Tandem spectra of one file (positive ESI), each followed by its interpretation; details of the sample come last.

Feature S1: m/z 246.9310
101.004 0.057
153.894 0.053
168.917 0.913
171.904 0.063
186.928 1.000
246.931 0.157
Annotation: Likely inorganic or metal-containing ion. (p = 0.80). Retention time: 1.1 min.

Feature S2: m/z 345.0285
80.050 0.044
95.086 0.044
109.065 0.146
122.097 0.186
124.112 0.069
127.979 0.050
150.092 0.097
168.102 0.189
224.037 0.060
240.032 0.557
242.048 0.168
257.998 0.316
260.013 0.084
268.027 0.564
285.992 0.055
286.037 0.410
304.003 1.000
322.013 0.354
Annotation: By mass alone: 124.112 C8H14N+, 122.097 C8H12N+, 109.065 C7H9O+. Retention time: 2.1 min.

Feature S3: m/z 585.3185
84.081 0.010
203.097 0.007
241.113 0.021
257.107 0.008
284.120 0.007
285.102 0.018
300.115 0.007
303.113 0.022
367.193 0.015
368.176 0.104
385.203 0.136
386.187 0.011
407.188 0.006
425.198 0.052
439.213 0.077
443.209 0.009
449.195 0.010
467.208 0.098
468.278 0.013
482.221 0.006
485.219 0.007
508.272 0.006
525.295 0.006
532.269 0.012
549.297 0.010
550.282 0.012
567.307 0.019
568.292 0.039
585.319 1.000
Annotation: Precursor loses NH3 to 568.292, H2O to 567.307. By mass alone: 84.081 C5H10N+. Retention time: 2.2 min.

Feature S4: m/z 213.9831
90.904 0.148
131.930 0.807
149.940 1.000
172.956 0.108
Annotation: Likely inorganic or metal-containing ion. (p = 0.80). Retention time: 5.0 min.

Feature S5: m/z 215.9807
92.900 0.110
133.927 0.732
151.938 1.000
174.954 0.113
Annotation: Likely inorganic or metal-containing ion. (p = 0.80). Retention time: 5.4 min.

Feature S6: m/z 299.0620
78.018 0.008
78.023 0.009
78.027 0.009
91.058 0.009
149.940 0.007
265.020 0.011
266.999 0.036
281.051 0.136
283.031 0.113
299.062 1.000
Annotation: Likely metal adduct ion. (p = 0.75). Retention time: 7.0 min.

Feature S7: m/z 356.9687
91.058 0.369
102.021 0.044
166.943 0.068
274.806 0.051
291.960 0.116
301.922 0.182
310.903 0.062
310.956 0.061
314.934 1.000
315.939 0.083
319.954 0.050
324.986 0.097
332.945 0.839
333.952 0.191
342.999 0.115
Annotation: Likely inorganic or metal-containing ion. (p = 0.80). Retention time: 7.1 min.

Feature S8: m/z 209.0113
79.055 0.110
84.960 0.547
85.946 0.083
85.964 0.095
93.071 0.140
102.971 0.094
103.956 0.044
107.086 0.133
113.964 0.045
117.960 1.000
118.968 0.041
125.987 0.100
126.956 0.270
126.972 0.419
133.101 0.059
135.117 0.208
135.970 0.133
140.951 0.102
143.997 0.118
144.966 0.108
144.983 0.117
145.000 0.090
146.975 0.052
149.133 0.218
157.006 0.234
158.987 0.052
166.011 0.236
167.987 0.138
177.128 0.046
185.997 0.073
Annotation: Likely inorganic or metal-containing ion. (p = 0.80). Retention time: 7.2 min.

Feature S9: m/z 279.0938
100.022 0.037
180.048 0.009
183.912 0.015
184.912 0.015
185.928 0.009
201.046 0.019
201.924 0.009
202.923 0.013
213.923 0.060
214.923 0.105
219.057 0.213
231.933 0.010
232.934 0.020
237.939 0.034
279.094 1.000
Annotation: Tentative composition C18H16OP+. The call may need more than this one scan. Retention time: 7.3 min.

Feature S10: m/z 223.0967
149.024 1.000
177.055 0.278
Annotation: Tentatively Diethyl phthalate, CCOC(=O)c1ccccc1C(=O)OCC (C12H14O4, [M+H]+). (p = 0.67). Retention time: 7.5 min.
Fragment ions: 177.055: C10H9O3+ (C2H6O lost); 149.024: C8H5O3+ (C4H10O lost)
Chance of each structure for C12H14O4 [M+H]+: Diethyl phthalate, CCOC(=O)c1ccccc1C(=O)OCC (67%); Monobutyl phthalate, CCCCOC(=O)c1ccccc1C(=O)O (4%); other (29%)

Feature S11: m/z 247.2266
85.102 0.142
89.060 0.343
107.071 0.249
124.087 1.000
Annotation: By mass alone: 107.071 C4H11O3+, 89.060 C4H9O2+, 85.102 C6H13+. Commonly read as 89.060 (polyethylene glycol unit), though other structures fit. Retention time: 8.0 min.

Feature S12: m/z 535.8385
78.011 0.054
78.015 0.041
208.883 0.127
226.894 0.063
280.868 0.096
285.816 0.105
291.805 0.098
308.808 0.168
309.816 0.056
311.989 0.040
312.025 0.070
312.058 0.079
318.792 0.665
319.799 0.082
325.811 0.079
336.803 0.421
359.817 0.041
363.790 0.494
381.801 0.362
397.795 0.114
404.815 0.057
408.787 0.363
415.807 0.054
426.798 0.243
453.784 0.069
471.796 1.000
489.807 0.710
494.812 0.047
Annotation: Likely inorganic or metal-containing ion. (p = 0.80). Retention time: 8.9 min.

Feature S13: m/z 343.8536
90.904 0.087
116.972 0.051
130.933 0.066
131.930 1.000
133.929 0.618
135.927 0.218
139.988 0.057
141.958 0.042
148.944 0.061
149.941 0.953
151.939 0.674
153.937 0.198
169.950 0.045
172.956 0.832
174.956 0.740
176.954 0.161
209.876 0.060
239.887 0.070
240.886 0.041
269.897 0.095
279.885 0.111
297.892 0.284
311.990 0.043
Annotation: Likely inorganic or metal-containing ion. (p = 0.80). Retention time: 10.0 min.

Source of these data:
Acquired on: Q Exactive
Material: siderophore standard mixture
Ph: 2
Run type: standard
Dose: 100 uM iron
Title: Iron titration into siderophore standards - negative ionization
